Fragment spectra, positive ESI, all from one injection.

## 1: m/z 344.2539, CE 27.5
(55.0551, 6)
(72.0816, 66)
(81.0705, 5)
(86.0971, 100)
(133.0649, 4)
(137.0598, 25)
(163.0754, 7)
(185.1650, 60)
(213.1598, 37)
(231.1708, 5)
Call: Tentatively Val-Leu-Ile, CCC(C)C(NC(=O)C(CC(C)C)NC(=O)C(N)C(C)C)C(=O)O or a related isomer (C17H33N3O4, [M+H]+). Likely class: Polypeptides.
Peak assignments: 55.0551: C4H7+; 72.0816: C4H10N+; 81.0705: C6H9+; 86.0971: C5H12N+; 133.0649: C9H9O+; 137.0598: C8H9O2+; 163.0754: C10H11O2+ loss of C7H23N3O2; 185.1650: C10H21N2O+ loss of C7H13NO3; 213.1598: C11H21N2O2+ loss of C6H13NO2; 231.1708: C11H23N2O3+ loss of C6H11NO
Structure candidates for C17H33N3O4 [M+H]+, most likely first: Val-Ile-Ile, CCC(C)C(NC(=O)C(NC(=O)C(N)C(C)C)C(C)CC)C(=O)O (0.06); Val-Ile-Leu, CCC(C)C(NC(=O)C(N)C(C)C)C(=O)NC(CC(C)C)C(=O)O (0.04); Val-Leu-Ile, CCC(C)C(NC(=O)C(CC(C)C)NC(=O)C(N)C(C)C)C(=O)O (0.03); something else (0.87)

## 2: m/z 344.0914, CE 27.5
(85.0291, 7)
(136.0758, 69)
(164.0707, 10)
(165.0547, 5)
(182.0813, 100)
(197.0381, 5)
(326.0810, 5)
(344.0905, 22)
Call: Formula candidates: C21H14NO4+ 0.56; C13H18N3O6S+ 0.44. Top candidate: [M+H]+ of C21H13NO4. Under C21H14NO4+: fragment formulas: 326.0810 C21H12NO3+, 85.0291 C4H5O2+. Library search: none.

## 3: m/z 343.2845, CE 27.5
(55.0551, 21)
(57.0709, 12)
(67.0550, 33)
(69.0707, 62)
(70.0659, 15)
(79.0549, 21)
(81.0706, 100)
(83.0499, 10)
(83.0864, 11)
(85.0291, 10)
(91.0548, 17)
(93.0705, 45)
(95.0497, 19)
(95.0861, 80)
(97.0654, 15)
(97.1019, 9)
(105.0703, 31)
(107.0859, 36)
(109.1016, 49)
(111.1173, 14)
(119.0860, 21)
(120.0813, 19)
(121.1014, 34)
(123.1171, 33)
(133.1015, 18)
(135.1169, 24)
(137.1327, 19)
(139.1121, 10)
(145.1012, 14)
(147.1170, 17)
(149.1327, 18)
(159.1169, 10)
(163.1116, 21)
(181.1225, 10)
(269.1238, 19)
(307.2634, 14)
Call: Precursor loses 2 H2O to 307.2634. Low-mass fragments fit 139.1121 C9H15O+, 137.1327 C10H17+, 135.1169 C10H15+, 133.1015 C10H13+, 123.1171 C9H15+, 121.1014 C9H13+, 120.0813 C8H10N+, 119.0860 C9H11+, 111.1173 C8H15+, 109.1016 C8H13+, 107.0859 C8H11+, 105.0703 C8H9+, 97.1019 C7H13+, 97.0654 C6H9O+, 95.0861 C7H11+, 95.0497 C6H7O+, 93.0705 C7H9+, 91.0548 C7H7+, 85.0291 C4H5O2+, 83.0499 C5H7O+, 81.0706 C6H9+, 79.0549 C6H7+, 70.0659 C4H8N+, 67.0550 C5H7+. Formula: undetermined. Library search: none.

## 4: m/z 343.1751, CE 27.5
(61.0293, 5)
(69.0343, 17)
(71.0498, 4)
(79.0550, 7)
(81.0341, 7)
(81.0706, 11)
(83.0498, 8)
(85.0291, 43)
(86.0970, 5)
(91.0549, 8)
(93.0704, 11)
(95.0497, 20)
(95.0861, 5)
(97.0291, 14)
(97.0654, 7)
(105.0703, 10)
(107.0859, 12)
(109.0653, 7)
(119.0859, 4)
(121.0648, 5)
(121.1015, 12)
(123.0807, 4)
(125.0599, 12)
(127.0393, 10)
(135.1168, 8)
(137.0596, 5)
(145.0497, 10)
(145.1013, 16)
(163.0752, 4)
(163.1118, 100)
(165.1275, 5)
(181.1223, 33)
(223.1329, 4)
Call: Likely formula C17H26O7 ([M+H]+, ion C17H27O7+).
Peak assignments: 61.0293: C2H5O2+; 69.0343: C4H5O+; 71.0498: C4H7O+; 79.0550: C6H7+; 81.0341: C5H5O+; 81.0706: C6H9+; 83.0498: C5H7O+; 85.0291: C4H5O2+; 91.0549: C7H7+; 93.0704: C7H9+; 95.0497: C6H7O+; 95.0861: C7H11+; 97.0291: C5H5O2+; 97.0654: C6H9O+; 105.0703: C8H9+; 107.0859: C8H11+; 109.0653: C7H9O+; 119.0859: C9H11+; 121.0648: C8H9O+; 121.1015: C9H13+; 123.0807: C8H11O+; 125.0599: C7H9O2+; 127.0393: C6H7O3+; 135.1168: C10H15+; 137.0596: C8H9O2+; 145.0497: C6H9O4+ loss of C11H18O3; 145.1013: C11H13+ loss of C6H14O7; 163.0752: C10H11O2+ loss of C7H16O5; 163.1118: C11H15O+ loss of C6H12O6; 165.1275: C11H17O+ loss of C6H10O6; 181.1223: C11H17O2+ loss of C6H10O5; 223.1329: C13H19O3+ loss of C4H8O4
Structure candidates for C17H26O7 [M+H]+, most likely first: Jasmolone glucoside, CCC=CCC1=C(C)C(OC2OC(CO)C(O)C(O)C2O)CC1=O (0.13); something else (0.87)

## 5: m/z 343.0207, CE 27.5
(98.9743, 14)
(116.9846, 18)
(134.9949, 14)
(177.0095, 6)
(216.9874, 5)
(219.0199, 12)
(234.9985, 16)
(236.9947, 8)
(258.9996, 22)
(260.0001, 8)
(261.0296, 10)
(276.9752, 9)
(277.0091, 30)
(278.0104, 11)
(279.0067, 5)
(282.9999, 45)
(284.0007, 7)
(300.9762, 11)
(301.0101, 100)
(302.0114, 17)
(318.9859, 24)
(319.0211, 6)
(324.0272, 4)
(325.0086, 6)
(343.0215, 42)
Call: Reads as metal adduct ion.

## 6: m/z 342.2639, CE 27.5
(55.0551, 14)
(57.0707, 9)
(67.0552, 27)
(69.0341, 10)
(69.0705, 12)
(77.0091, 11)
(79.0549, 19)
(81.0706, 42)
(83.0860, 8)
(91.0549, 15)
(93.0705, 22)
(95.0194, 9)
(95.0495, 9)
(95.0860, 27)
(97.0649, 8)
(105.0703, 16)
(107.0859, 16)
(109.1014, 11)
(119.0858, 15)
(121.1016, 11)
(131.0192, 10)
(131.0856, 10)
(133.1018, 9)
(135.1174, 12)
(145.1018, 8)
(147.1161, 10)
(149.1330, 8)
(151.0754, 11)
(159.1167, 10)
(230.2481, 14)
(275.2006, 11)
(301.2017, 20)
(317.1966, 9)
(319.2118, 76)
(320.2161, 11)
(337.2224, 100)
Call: Likely formula C19H32O4 ([M+NH4]+, ion C19H36NO4+).
Peak assignments: 55.0551: C4H7+; 57.0707: C4H9+; 67.0552: C5H7+; 69.0341: C4H5O+; 69.0705: C5H9+; 79.0549: C6H7+; 81.0706: C6H9+; 83.0860: C6H11+; 91.0549: C7H7+; 93.0705: C7H9+; 95.0495: C6H7O+; 95.0860: C7H11+; 97.0649: C6H9O+; 105.0703: C8H9+; 107.0859: C8H11+; 109.1014: C8H13+; 119.0858: C9H11+; 121.1016: C9H13+; 131.0856: C10H11+; 133.1018: C10H13+; 135.1174: C10H15+; 145.1018: C11H13+ loss of C8H23NO4; 149.1330: C11H17+ loss of C8H19NO4; 151.0754: C9H11O2+ loss of C10H25NO2; 159.1167: C12H15+ loss of C7H21NO4; 230.2481: C14H32NO+ loss of C5H4O3; 275.2006: C18H27O2+ loss of CH9NO2

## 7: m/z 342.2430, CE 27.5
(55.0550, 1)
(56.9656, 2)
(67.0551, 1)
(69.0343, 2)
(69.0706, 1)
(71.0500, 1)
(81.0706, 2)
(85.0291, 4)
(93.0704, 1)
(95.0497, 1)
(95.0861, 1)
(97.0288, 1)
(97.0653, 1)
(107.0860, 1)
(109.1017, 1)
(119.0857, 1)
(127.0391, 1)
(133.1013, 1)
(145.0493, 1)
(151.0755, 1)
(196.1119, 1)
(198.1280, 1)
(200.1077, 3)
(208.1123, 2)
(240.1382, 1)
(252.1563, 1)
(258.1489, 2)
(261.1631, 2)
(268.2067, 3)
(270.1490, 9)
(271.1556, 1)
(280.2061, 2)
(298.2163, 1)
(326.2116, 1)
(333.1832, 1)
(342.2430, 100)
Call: Ion formula probably C22H32NO2+.
Peak assignments: 55.0550: C4H7+; 67.0551: C5H7+; 69.0343: C4H5O+; 69.0706: C5H9+; 71.0500: C4H7O+; 81.0706: C6H9+; 85.0291: C4H5O2+; 93.0704: C7H9+; 95.0497: C6H7O+; 95.0861: C7H11+; 97.0288: C5H5O2+; 97.0653: C6H9O+; 107.0860: C8H11+; 109.1017: C8H13+; 119.0857: C9H11+; 133.1013: C10H13+; 151.0755: C9H11O2+ loss of C13H21N; 196.1119: C14H14N+ loss of C8H18O2; 198.1280: C14H16N+ loss of C8H16O2; 200.1077: C13H14NO+ loss of C9H18O; 240.1382: C16H18NO+ loss of C6H14O; 258.1489: C16H20NO2+ loss of C6H12; 268.2067: C19H26N+ loss of C3H6O2; 270.1490: C17H20NO2+ loss of C5H12; 280.2061: C20H26N+ loss of C2H6O2; 298.2163: C20H28NO+ loss of C2H4O; 326.2116: C21H28NO2+ loss of CH4; 342.2430: precursor

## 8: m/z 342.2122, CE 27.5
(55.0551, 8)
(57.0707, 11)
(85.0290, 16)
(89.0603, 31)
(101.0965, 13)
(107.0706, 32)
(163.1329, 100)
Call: Likely CCCCOCCOCCOC1OC(CO)C(O)C(O)C1O or a close isomer (C14H28O8, [M+NH4]+). Likely class: Organooxygen compounds.
Peak assignments: 55.0551: C4H7+; 57.0707: C4H9+; 85.0290: C4H5O2+; 89.0603: C4H9O2+; 101.0965: C6H13O+; 107.0706: C4H11O3+; 163.1329: C8H19O3+ loss of C6H13NO5
Structure candidates for C14H28O8 [M+NH4]+, most likely first: CCCCOCCOCCOC1OC(CO)C(O)C(O)C1O (0.73); something else (0.27)

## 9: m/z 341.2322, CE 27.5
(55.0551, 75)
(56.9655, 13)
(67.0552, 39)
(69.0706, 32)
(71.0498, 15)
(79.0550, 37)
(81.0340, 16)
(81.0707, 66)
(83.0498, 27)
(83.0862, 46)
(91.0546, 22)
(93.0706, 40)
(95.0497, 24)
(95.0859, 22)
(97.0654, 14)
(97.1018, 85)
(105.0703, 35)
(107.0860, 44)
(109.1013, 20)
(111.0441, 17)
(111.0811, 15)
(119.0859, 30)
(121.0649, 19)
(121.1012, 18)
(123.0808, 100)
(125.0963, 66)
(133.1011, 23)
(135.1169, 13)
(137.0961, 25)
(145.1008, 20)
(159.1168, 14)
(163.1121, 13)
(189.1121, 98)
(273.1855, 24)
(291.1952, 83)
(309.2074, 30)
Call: A weak lead: FA 18:3;O3 methyl ester, C19H32O5, [M+H]+.
Peak assignments: 55.0551: C4H7+; 67.0552: C5H7+; 69.0706: C5H9+; 71.0498: C4H7O+; 79.0550: C6H7+; 81.0340: C5H5O+; 81.0707: C6H9+; 83.0498: C5H7O+; 83.0862: C6H11+; 91.0546: C7H7+; 93.0706: C7H9+; 95.0497: C6H7O+; 95.0859: C7H11+; 97.0654: C6H9O+; 97.1018: C7H13+; 105.0703: C8H9+; 107.0860: C8H11+; 109.1013: C8H13+; 111.0441: C6H7O2+; 111.0811: C7H11O+; 119.0859: C9H11+; 121.0649: C8H9O+; 121.1012: C9H13+; 123.0808: C8H11O+; 125.0963: C8H13O+; 133.1011: C10H13+; 135.1169: C10H15+; 137.0961: C9H13O+; 145.1008: C11H13+ loss of C8H20O5; 159.1168: C12H15+ loss of C7H18O5; 163.1121: C11H15O+ loss of C8H18O4; 189.1121: C9H17O4+ loss of C10H16O; 273.1855: C18H25O2+ loss of CH8O3; 291.1952: C18H27O3+ loss of CH6O2; 309.2074: C18H29O4+ loss of CH4O

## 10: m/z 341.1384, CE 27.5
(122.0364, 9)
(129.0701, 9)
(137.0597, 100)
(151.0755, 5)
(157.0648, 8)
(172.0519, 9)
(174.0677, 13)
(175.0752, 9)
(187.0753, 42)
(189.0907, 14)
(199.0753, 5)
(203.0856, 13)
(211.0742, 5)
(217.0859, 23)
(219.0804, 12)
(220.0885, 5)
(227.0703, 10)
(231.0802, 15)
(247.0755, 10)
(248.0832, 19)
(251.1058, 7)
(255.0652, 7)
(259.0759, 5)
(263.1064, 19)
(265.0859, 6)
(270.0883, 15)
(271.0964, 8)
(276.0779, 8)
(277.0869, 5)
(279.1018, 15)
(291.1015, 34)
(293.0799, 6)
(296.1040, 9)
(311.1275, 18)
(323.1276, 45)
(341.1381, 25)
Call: Likely pinoresinol, COc1cc(C2OCC3C(c4ccc(O)c(OC)c4)OCC23)ccc1O (C20H22O6, [M+H-H2O]+).
Peak assignments: 129.0701: C10H9+; 137.0597: C8H9O2+; 151.0755: C9H11O2+ loss of C11H10O3; 157.0648: C11H9O+ loss of C9H12O4; 174.0677: C11H10O2+•; 175.0752: C11H11O2+ loss of C9H10O3; 187.0753: C12H11O2+ loss of C8H10O3; 189.0907: C12H13O2+ loss of C8H8O3; 199.0753: C13H11O2+ loss of C7H10O3; 203.0856: C16H11+ loss of C4H10O5; 217.0859: C13H13O3+ loss of C7H8O2; 219.0804: C16H11O+ loss of C4H10O4; 227.0703: C14H11O3+ loss of C6H10O2; 231.0802: C17H11O+ loss of C3H10O4; 247.0755: C17H11O2+ loss of C3H10O3; 248.0832: C17H12O2+•; 255.0652: C15H11O4+ loss of C5H10O; 259.0759: C18H11O2+ loss of C2H10O3; 263.1064: C18H15O2+ loss of C2H6O3; 265.0859: C17H13O3+ loss of C3H8O2; 270.0883: C16H14O4+•; 271.0964: C16H15O4+ loss of C4H6O; 277.0869: C18H13O3+ loss of C2H8O2; 279.1018: C18H15O3+ loss of C2H6O2; 291.1015: C19H15O3+ loss of CH6O2; 311.1275: C19H19O4+ loss of CH2O; 323.1276: C20H19O4+ loss of H2O; 341.1381: precursor
Structure candidates for C20H22O6 [M+H-H2O]+, most likely first: pinoresinol, COc1cc(C2OCC3C(c4ccc(O)c(OC)c4)OCC23)ccc1O (0.71); COc1cc(C2c3cc(O)c(OC)cc3CC3C(O)OCC23)ccc1O (0.08); COc1cc(C2c3cc(O)c(OC)cc3C(O)C3COCC23)ccc1O (0.07); something else (0.14)

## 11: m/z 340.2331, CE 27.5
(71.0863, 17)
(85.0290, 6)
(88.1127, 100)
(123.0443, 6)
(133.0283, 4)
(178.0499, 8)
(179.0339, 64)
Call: Low-mass fragments fit 123.0443 C7H7O2+, 88.1127 C5H14N+, 85.0290 C4H5O2+, 71.0863 C5H11+. Formula: undetermined. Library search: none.

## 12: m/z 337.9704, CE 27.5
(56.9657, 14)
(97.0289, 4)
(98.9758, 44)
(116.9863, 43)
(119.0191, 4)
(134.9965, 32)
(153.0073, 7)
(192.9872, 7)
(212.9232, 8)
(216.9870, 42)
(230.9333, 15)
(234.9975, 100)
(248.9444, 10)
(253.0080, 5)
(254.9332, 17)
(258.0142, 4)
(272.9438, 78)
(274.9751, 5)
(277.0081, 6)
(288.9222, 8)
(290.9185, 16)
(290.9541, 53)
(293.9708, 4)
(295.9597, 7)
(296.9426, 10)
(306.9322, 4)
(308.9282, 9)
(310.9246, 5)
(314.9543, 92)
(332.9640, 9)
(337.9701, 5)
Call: Reads as inorganic or metal-containing ion.

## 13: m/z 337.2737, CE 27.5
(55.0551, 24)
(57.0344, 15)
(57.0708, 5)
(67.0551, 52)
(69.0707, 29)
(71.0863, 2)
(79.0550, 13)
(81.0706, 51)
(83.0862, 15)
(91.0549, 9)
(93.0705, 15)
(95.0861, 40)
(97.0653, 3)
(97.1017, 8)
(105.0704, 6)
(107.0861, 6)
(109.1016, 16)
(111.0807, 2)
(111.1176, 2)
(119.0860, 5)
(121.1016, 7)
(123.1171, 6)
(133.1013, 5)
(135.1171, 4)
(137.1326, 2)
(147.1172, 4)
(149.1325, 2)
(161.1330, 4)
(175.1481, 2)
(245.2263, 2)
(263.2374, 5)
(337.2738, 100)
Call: Probably MG 18:2, C21H38O4, as [M+H-H2O]+.
Peak assignments: 55.0551: C4H7+; 57.0344: C3H5O+; 57.0708: C4H9+; 67.0551: C5H7+; 69.0707: C5H9+; 71.0863: C5H11+; 79.0550: C6H7+; 81.0706: C6H9+; 83.0862: C6H11+; 91.0549: C7H7+; 93.0705: C7H9+; 95.0861: C7H11+; 97.0653: C6H9O+; 97.1017: C7H13+; 105.0704: C8H9+; 107.0861: C8H11+; 109.1016: C8H13+; 111.0807: C7H11O+; 111.1176: C8H15+; 119.0860: C9H11+; 121.1016: C9H13+; 123.1171: C9H15+; 133.1013: C10H13+; 135.1171: C10H15+; 137.1326: C10H17+; 147.1172: C11H15+ loss of C10H22O3; 149.1325: C11H17+ loss of C10H20O3; 161.1330: C12H17+ loss of C9H20O3; 175.1481: C13H19+ loss of C8H18O3; 245.2263: C18H29+ loss of C3H8O3; 263.2374: C18H31O+ loss of C3H6O2; 337.2738: precursor

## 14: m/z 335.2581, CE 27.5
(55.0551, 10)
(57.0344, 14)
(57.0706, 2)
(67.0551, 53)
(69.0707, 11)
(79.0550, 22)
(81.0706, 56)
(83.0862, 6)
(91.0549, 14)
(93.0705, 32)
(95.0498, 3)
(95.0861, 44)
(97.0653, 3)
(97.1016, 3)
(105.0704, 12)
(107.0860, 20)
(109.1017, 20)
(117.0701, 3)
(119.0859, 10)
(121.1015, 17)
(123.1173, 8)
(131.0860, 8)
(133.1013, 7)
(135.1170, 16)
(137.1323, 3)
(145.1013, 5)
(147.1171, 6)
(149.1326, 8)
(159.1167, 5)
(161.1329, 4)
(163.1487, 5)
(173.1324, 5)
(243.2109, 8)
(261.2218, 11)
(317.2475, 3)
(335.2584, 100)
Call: A weak lead: MG 18:3, C21H36O4, [M+H-H2O]+.
Peak assignments: 55.0551: C4H7+; 57.0344: C3H5O+; 57.0706: C4H9+; 67.0551: C5H7+; 69.0707: C5H9+; 79.0550: C6H7+; 81.0706: C6H9+; 83.0862: C6H11+; 91.0549: C7H7+; 93.0705: C7H9+; 95.0498: C6H7O+; 95.0861: C7H11+; 97.0653: C6H9O+; 97.1016: C7H13+; 105.0704: C8H9+; 107.0860: C8H11+; 109.1017: C8H13+; 117.0701: C9H9+; 119.0859: C9H11+; 121.1015: C9H13+; 123.1173: C9H15+; 131.0860: C10H11+; 133.1013: C10H13+; 135.1170: C10H15+; 137.1323: C10H17+ loss of C11H18O3; 145.1013: C11H13+ loss of C10H22O3; 147.1171: C11H15+ loss of C10H20O3; 149.1326: C11H17+ loss of C10H18O3; 159.1167: C12H15+ loss of C9H20O3; 161.1329: C12H17+ loss of C9H18O3; 163.1487: C12H19+ loss of C9H16O3; 173.1324: C13H17+ loss of C8H18O3; 243.2109: C18H27+ loss of C3H8O3; 261.2218: C18H29O+ loss of C3H6O2; 317.2475: C21H33O2+ loss of H2O; 335.2584: precursor

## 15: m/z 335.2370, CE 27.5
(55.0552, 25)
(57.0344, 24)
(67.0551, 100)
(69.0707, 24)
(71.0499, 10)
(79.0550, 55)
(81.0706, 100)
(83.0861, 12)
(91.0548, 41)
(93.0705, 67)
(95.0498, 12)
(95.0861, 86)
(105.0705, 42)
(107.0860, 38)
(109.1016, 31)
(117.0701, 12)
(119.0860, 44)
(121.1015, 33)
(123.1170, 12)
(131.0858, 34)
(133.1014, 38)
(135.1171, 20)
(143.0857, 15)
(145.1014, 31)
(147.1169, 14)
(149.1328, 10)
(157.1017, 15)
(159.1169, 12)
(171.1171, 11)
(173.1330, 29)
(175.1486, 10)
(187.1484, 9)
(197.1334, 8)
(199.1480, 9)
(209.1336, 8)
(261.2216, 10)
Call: Low-mass fragments fit 173.1330 C13H17+, 171.1171 C13H15+, 159.1169 C12H15+, 157.1017 C12H13+, 149.1328 C11H17+, 147.1169 C11H15+, 145.1014 C11H13+, 143.0857 C11H11+, 135.1171 C10H15+, 133.1014 C10H13+, 131.0858 C10H11+, 123.1170 C9H15+, 121.1015 C9H13+, 119.0860 C9H11+, 117.0701 C9H9+, 109.1016 C8H13+, 107.0860 C8H11+, 105.0705 C8H9+, 95.0861 C7H11+, 95.0498 C6H7O+, 93.0705 C7H9+, 91.0548 C7H7+, 83.0861 C6H11+, 81.0706 C6H9+, 79.0550 C6H7+, 71.0499 C4H7O+. Formula: undetermined. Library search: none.

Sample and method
Study organism: Causonis japonica
Instrument: Q Exactive
Project: Reference metabolome of Causonis japonica, several tissues, redundant spectra removed
